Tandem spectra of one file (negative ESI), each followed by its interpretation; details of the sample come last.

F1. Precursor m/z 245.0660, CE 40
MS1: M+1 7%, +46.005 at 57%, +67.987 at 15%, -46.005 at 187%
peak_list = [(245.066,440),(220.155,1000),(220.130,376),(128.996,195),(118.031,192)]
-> Best ion formula, uncertain: C10H13O7-. This ion alone may not settle the call. Much of the strong signal is not assigned to this ion. Elutes at 19 s.

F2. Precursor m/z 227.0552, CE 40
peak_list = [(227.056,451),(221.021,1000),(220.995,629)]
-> Best ion formula, uncertain: C10H11O6-. A better scan would help confirm this. The spectrum may be mixed. Elutes at 30 s.

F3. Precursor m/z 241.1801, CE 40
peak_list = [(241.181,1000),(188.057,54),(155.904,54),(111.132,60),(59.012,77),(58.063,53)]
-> Best ion formula, uncertain: C14H25O3-. A better scan would help confirm this. The spectrum may be mixed. Elutes at 19 s.

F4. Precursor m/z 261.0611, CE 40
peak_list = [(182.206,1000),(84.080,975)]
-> Best ion formula, uncertain: C10H13O8-. A better scan would help confirm this. The spectrum may be mixed. Elutes at 30 s.

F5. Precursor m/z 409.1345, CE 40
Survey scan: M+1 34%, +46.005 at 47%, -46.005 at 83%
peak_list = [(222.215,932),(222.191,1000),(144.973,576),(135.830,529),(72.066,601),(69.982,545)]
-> Best ion formula, uncertain: C16H25O12-. This ion alone may not settle the call. Much of the strong signal is not assigned to this ion. Elutes at 21 s.

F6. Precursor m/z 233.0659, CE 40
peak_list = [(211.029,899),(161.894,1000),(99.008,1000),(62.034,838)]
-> Best ion formula, uncertain: C9H13O7-. The spectrum may be mixed. Elutes at 19 s.

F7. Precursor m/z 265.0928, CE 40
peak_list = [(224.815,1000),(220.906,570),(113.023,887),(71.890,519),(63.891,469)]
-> Best ion formula, uncertain: C10H17O8-. A better scan would help confirm this. The spectrum may be mixed. Elutes at 28 s.

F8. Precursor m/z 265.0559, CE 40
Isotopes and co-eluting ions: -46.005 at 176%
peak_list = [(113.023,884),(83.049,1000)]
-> Best ion formula, uncertain: C9H13O9-. A better scan would help confirm this. Elutes at 26 s.
Assigned peaks: 83.049 C5H7O-; 113.023 C5H5O3-

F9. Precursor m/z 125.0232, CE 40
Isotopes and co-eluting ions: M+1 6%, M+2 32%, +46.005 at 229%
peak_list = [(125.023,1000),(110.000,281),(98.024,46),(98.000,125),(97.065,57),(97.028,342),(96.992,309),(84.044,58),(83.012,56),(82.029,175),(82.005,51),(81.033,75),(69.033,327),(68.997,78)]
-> C6H5O3-; most likely C6H6O3 as [M-H]-. No structure assigned. Elutes at 28 s.
Ranked candidates for C6H6O3 [M-H]-: Hydroxyquinol, Oc1ccc(O)c(O)c1 0.12; none of these 0.88
Assigned peaks: 68.997 C3HO2- loss of C3H4O; 69.033 C4H5O- loss of C2O2; 81.033 C5H5O- loss of CO2; 82.005 C4H2O2-•; 83.012 C4H3O2- loss of C2H2O; 96.992 C4HO3- loss of C2H4; 97.028 C5H5O2- loss of CO; 98.000 C4H2O3-•; 125.023 C6H5O3- precursor

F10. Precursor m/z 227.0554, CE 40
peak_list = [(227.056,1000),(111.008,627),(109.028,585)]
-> Best ion formula, uncertain: C10H11O6-. This ion alone may not settle the call. The spectrum may be mixed. Elutes at 20 s.
Assigned peaks: 109.028 C6H5O2-; 111.008 C5H3O3-; 227.056 C10H11O6- precursor

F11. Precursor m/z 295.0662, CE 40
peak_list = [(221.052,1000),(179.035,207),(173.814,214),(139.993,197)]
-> Best ion formula, uncertain: C10H15O10-. This ion alone may not settle the call. The spectrum may be mixed. Elutes at 20 s.

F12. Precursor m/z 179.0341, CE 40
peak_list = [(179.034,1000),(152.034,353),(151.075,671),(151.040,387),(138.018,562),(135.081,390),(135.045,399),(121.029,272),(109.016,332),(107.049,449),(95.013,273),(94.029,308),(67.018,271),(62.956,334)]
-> Best ion formula, uncertain: C9H7O4-. A better scan would help confirm this. The spectrum may be mixed. Elutes at 32 s.

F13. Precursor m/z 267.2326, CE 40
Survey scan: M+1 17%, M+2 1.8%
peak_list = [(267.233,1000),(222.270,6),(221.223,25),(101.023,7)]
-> Best ion formula, uncertain: C17H31O2-. Elutes at 25 s.

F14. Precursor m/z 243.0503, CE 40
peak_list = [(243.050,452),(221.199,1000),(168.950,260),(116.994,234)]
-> Best ion formula, uncertain: C10H11O7-. A better scan would help confirm this. Much of the strong signal is not assigned to this ion. The spectrum may be mixed. Elutes at 30 s.

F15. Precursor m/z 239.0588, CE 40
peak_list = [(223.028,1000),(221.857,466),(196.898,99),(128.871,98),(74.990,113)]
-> Best ion formula, uncertain: C8H13O8-. The selected precursor is its M+2 isotope peak. The spectrum may be mixed. Elutes at 27 s.

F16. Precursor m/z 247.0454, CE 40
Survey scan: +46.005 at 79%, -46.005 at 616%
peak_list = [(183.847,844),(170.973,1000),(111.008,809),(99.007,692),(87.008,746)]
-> Best ion formula, uncertain: C9H11O8-. Elutes at 20 s.
Assigned peaks: 87.008 C3H3O3-; 99.007 C4H3O3-; 111.008 C5H3O3-

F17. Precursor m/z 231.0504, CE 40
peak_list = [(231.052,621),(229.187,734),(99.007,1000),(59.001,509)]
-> Best ion formula, uncertain: C9H11O7-. A better scan would help confirm this. The spectrum may be mixed. Elutes at 29 s.

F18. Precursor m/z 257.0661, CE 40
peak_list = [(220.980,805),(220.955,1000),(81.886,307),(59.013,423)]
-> Best ion formula, uncertain: C11H13O7-. This ion alone may not settle the call. Much of the strong signal is not assigned to this ion. The spectrum may be mixed. Elutes at 30 s.

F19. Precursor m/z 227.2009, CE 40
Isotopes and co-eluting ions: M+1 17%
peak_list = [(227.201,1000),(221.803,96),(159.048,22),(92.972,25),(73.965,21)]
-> Best ion formula, uncertain: C14H27O2-. Elutes at 26 s.

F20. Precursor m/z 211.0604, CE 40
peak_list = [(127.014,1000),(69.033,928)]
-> Best ion formula, uncertain: C10H11O5-. A better scan would help confirm this. The spectrum may be mixed. Elutes at 31 s.

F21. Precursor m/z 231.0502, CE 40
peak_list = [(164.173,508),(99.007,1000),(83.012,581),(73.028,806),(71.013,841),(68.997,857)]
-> Best ion formula, uncertain: C9H11O7-. The spectrum may be mixed. Elutes at 19 s.
Assigned peaks: 68.997 C3HO2-; 71.013 C3H3O2-; 73.028 C3H5O2-; 83.012 C4H3O2-; 99.007 C4H3O3-

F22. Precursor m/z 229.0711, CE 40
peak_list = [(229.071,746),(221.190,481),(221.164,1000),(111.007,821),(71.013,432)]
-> Best ion formula, uncertain: C10H13O6-. The spectrum may be mixed. Elutes at 29 s.

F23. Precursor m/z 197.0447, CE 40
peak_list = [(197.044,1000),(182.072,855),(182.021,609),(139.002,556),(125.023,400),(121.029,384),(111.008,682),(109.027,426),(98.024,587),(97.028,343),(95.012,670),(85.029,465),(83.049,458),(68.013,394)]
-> Best ion formula, uncertain: C9H9O5-. A better scan would help confirm this. The spectrum may be mixed. Elutes at 29 s.
Assigned peaks: 83.049 C5H7O-; 85.029 C4H5O2-; 95.012 C5H3O2-; 97.028 C5H5O2-; 111.008 C5H3O3- loss of C4H6O2; 121.029 C7H5O2- loss of C2H4O3; 125.023 C6H5O3- loss of C3H4O2; 182.021 C8H6O5-•; 197.044 C9H9O5- precursor

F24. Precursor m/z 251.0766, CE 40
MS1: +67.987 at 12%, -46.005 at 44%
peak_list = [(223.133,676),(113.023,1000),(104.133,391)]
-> Best ion formula, uncertain: C9H15O8-. Elutes at 25 s.

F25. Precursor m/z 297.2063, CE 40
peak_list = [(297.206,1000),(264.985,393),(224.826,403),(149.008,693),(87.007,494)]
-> Best ion formula, uncertain: C17H29O4-. The spectrum may be mixed. Elutes at 21 s.

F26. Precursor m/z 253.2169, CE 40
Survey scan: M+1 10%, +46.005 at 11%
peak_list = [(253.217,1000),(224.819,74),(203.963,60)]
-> Best ion formula, uncertain: C16H29O2-. A better scan would help confirm this. Elutes at 29 s.

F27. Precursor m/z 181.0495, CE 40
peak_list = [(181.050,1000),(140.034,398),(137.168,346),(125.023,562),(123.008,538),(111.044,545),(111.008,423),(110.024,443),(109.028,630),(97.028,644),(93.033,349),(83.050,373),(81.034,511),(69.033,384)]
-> Best ion formula, uncertain: C9H9O4-. The spectrum may be mixed. Elutes at 30 s.
Assigned peaks: 69.033 C4H5O-; 81.034 C5H5O-; 83.050 C5H7O- loss of C4H2O3; 93.033 C6H5O- loss of C3H4O3; 97.028 C5H5O2- loss of C4H4O2; 109.028 C6H5O2- loss of C3H4O2; 111.008 C5H3O3- loss of C4H6O; 111.044 C6H7O2- loss of C3H2O2; 125.023 C6H5O3- loss of C3H4O; 181.050 C9H9O4- precursor

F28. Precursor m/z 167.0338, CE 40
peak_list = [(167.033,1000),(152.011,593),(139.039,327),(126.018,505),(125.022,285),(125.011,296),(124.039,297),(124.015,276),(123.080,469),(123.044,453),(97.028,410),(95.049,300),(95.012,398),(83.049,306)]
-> Best ion formula, uncertain: C8H7O4-. A better scan would help confirm this. The spectrum may be mixed. Elutes at 30 s.
Assigned peaks: 83.049 C5H7O- loss of C3O3; 95.012 C5H3O2- loss of C3H4O2; 95.049 C6H7O- loss of C2O3; 97.028 C5H5O2- loss of C3H2O2; 123.044 C7H7O2- loss of CO2; 124.015 C6H4O3-•; 139.039 C7H7O3- loss of CO; 152.011 C7H4O4-•; 167.033 C8H7O4- precursor

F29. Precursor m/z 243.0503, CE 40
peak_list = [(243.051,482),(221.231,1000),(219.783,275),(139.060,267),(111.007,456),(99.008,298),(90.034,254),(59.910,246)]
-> Ion formula C10H11O7-; adduct and structure open. A better scan would help confirm this. The spectrum may be mixed. Elutes at 20 s.

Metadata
Sample origin: Edwardsiella tarda
Mass spectrometer: Agilent 6470A
Medium: M9 minimal medium
Treatment: control (no arginine)
Time: 5 h
Strain: ATCC 15947
Material: Bacterial cells
This injection: sample source: Wild-type
Dataset: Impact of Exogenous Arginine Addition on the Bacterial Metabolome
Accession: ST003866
